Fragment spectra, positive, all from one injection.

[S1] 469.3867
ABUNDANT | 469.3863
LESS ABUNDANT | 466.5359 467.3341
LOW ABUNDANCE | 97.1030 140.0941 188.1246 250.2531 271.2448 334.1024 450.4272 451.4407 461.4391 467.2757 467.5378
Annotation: Tentative composition C26H54NaO5+. This ion alone may not settle the call. Retention 8.5 min.

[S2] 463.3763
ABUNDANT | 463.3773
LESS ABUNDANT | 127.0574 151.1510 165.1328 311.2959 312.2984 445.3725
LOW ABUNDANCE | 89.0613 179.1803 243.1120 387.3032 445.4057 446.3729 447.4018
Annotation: Tentative composition C29H51O4+. This scan alone may not settle the call. Retention 8.5 min.

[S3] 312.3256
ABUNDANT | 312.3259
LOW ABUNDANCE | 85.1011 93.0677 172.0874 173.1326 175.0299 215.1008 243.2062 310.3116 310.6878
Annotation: Tentative composition C20H42NO+. This scan alone may not settle the call. Retention 8.3 min.

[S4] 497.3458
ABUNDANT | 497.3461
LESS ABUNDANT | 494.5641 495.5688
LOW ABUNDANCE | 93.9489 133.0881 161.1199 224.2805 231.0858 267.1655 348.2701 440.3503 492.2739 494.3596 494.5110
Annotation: Tentative composition C28H49O7+. This scan alone may not settle the call. Retention 8.0 min.

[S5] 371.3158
ABUNDANT | 129.0538 [C6H9O3+] 147.0649 [C6H11O4+]
LESS ABUNDANT | 101.0587 [C5H9O2+] 111.0434 [C6H7O2+] 130.0576 241.1776
LOW ABUNDANCE | 83.0536 90.0928 113.1324 [C8H17+] 148.0685 259.1889 [C14H27O4+] 327.2981 369.2957 371.3119 [C22H43O4+ (precursor)]
Annotation: The ion is C22H43O4+. This scan alone may not settle the call. (p = 0.97). Retention 8.3 min.

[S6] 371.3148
ABUNDANT | 129.0539 [C6H9O3+]
LESS ABUNDANT | 111.0436 [C6H7O2+] 147.0645 [C6H11O4+]
LOW ABUNDANCE | 84.9359 85.0659 101.0587 [C5H9O2+] 130.0571 183.9732 241.1568 241.1755 259.1953 325.1936 355.0747 369.3069
Annotation: The ion is C22H43O4+. This scan alone may not settle the call. (p = 0.94). Retention 8.3 min.

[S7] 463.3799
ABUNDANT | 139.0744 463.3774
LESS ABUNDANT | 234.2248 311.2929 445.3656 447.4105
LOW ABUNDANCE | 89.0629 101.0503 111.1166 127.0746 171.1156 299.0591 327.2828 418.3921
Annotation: Tentative composition C29H51O4+. This scan alone may not settle the call. Retention 8.5 min.

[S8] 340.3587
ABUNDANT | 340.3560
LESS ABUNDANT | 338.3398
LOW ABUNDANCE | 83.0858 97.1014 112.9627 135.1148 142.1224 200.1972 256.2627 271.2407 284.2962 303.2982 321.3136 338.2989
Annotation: Tentative composition C22H46NO+. This scan alone may not settle the call. Retention 8.5 min.

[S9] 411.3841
ABUNDANT | 109.1010 [C8H13+]
LOW ABUNDANCE | 83.0878 107.0781 110.1046 127.1105 151.1450 161.1032 163.0553 178.1709 239.9408 267.2674 [C18H35O+] 291.2998 344.0815 393.3623
Annotation: C26H51O3+; most likely C26H50O3 as [M+H]+. No structure assigned. This scan alone may not settle the call. (p = 0.76). Retention 8.4 min.
Ranked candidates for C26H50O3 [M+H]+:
  4-(oxolan-2-yl)butan-2-yl octadecanoate, CCCCCCCCCCCCCCCCCC(=O)OC(C)CCC1CCCO1 0.13
  octyl (Z,12R)-12-hydroxyoctadec-9-enoate, CCCCCCCCOC(=O)CCCCCCCC=CCC(O)CCCCCC 0.03
  something else 0.84

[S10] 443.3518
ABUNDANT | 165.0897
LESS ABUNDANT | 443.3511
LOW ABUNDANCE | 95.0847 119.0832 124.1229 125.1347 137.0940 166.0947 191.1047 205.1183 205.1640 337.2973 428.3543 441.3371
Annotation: Tentative composition C29H47O3+. Retention 8.2 min.

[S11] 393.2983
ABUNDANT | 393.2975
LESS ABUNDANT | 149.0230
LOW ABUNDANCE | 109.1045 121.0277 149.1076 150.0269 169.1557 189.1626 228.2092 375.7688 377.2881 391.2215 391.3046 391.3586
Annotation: Tentative composition C24H41O4+. This scan alone may not settle the call. Retention 8.3 min.

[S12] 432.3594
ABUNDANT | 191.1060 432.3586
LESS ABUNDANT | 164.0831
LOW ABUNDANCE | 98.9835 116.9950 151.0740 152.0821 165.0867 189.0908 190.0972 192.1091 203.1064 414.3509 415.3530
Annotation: Tentative formulas, best first: C24H51NO3P+, score 0.52; C26H46N3O2+, score 0.08. If right, neutral C24H50NO3P, [M+H]+. Retention 8.4 min.

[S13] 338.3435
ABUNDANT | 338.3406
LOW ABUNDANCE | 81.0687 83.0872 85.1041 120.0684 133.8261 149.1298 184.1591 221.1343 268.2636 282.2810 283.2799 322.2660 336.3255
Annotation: Mass differences fit C4H8 to 282.2810. Retention 8.3 min.

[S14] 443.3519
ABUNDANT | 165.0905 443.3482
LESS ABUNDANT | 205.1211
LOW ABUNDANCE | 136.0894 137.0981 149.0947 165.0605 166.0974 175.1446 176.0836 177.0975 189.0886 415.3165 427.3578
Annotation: Tentative formulas, best first: C29H47O3+, score 0.64. Assuming C29H47O3+: assigned ions: 205.1211 C13H17O2+, 165.0905 C10H13O2+. Retention 8.2 min.

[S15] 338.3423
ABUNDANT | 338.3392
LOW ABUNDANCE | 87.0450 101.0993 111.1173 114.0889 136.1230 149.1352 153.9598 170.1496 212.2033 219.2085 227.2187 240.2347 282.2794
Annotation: Tentative composition C22H44NO+. This scan alone may not settle the call. Retention 8.0 min.

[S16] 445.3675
ABUNDANT | 165.0907 [C10H13O2+] 427.3566 [C29H47O2+ loss of H2O] 428.3616
LESS ABUNDANT | 429.3650
LOW ABUNDANCE | 83.0858 [C6H11+] 137.0950 [C9H13O+] 149.0960 [C10H13O+] 164.0838 166.0940 177.0903 [C11H13O2+] 191.1069 [C12H15O2+] 203.1074 205.1215 [C13H17O2+] 231.1377 [C15H19O2+]
Annotation: C29H49O3+; most likely C29H48O3 as [M+H]+. No structure assigned. Class: Prenol lipids. (p = 0.85). Retention 8.1 min.
Ranked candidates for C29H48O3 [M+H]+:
  Cc1c(C)c2c(c(C)c1O)CC(=O)C(C)(CCCC(C)CCCC(C)CCCC(C)C)O2 0.04
  Cc1c(C)c2c(c(C)c1O)CCC(C)(CCCC(C)CCCC(C)CCCC(C)C=O)O2 (in silico) 0.03
  Cc1c(C)c2c(c(C)c1O)CCC(C)(CCCC(C)CCCC(C)CCCC1(C)CO1)O2 (in silico) 0.03
  something else 0.90

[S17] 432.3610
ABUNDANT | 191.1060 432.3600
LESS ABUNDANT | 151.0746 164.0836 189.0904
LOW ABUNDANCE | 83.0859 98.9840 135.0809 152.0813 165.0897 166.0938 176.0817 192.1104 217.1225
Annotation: By mass alone: 152.0813 C7H10N3O+, 83.0859 C6H11+. Retention 8.4 min.

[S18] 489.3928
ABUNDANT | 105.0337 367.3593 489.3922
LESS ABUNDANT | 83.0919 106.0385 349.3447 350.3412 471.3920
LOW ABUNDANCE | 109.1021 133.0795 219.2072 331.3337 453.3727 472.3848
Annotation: The ion is C31H53O4+. Retention 8.4 min.

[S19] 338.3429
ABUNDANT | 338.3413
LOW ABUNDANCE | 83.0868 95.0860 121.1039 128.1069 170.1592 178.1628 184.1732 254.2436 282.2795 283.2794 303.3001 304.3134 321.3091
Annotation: The ion is C22H44NO+. This scan alone may not settle the call. Retention 8.3 min.

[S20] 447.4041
ABUNDANT | 195.1230 [C8H19O5+] 447.4016 [C26H55O5+ (precursor)]
LESS ABUNDANT | 89.0598 133.0856 250.2559 311.2960
LOW ABUNDANCE | 85.1008 [C6H13+] 97.1002 [C7H13+] 107.0713 163.1511 165.0914 195.0939 445.2389 445.3701
Annotation: Tentative composition C26H55O5+. Possibly formed in the source. (p = 0.58). Retention 8.5 min.

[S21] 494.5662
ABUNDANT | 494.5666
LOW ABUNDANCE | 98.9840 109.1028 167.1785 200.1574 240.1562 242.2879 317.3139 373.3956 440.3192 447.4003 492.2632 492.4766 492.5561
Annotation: By mass alone: 167.1785 C12H23+. Retention 8.5 min.

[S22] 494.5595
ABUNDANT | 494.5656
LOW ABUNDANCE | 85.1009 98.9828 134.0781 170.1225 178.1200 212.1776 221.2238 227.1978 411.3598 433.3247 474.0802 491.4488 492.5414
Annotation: By mass alone: 85.1009 C6H13+. Retention 8.4 min.

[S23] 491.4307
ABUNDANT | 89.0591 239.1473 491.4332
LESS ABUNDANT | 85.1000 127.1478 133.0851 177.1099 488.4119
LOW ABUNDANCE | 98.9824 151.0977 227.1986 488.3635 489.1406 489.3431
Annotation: By mass alone: 151.0977 C7H11N4+, 127.1478 C9H19+, 89.0591 C4H9O2+. Possible markers: 89.0591 (polyethylene glycol unit). Retention 8.5 min.

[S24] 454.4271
ABUNDANT | 236.2362 [C16H30N+] 436.4147 [C28H54NO2+ loss of H2O]
LESS ABUNDANT | 237.2411 254.2483 [C16H32NO+] 264.2675 [C18H34N+]
LOW ABUNDANCE | 208.2053 [C14H26N+] 224.2382 228.2265 265.2735 283.2837 406.4062 418.4045 [C28H52NO+ loss of 2 H2O] 437.4095 452.5163
Annotation: A weak lead: Cer 28:1;O2, C28H55NO3, [M+H]+. (p = 0.51). Retention 8.3 min.

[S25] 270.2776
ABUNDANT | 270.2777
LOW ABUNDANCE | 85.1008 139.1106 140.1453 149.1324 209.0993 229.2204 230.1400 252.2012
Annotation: Tentative composition C17H36NO+. This scan alone may not settle the call. Retention 8.0 min.

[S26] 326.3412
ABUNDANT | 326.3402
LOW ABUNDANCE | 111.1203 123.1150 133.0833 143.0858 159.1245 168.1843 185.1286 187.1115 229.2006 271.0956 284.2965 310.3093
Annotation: Tentative composition C21H44NO+. This scan alone may not settle the call. Retention 8.3 min.

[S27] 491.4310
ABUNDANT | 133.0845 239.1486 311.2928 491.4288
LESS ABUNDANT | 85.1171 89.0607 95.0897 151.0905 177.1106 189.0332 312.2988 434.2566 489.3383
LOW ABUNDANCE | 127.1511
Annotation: Tentative composition C28H59O6+. Much of the strong signal is not assigned to this ion. Retention 8.5 min.

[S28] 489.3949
ABUNDANT | 105.0327 [C7H5O+] 349.3445 [C24H45O+] 367.3580 [C24H47O2+] 489.3905 [C31H53O4+ (precursor)]
LESS ABUNDANT | 95.0850 [C7H11+] 97.1011 [C7H13+] 109.1006 [C8H13+] 123.0412 311.2982 471.3908 472.3891 [C31H52O3+•]
LOW ABUNDANCE | 115.0768 121.1001 [C9H13+] 487.3596
Annotation: Tentative composition C31H53O4+. This scan alone may not settle the call. (p = 0.82). Retention 8.4 min.

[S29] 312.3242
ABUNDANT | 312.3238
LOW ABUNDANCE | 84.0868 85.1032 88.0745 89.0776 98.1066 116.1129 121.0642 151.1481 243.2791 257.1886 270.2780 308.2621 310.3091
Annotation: The ion is C20H42NO+. This scan alone may not settle the call. Retention 8.0 min.

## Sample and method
Organism: Homo sapiens
Mass spectrometer: maXis impact HD
Study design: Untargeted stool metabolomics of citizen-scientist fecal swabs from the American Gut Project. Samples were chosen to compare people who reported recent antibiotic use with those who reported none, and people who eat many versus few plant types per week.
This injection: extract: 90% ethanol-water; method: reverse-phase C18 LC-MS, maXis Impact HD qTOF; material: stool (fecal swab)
Study: American Gut Phase 1 - Metabolomics
Tags: human, stool, fecal, metabolome
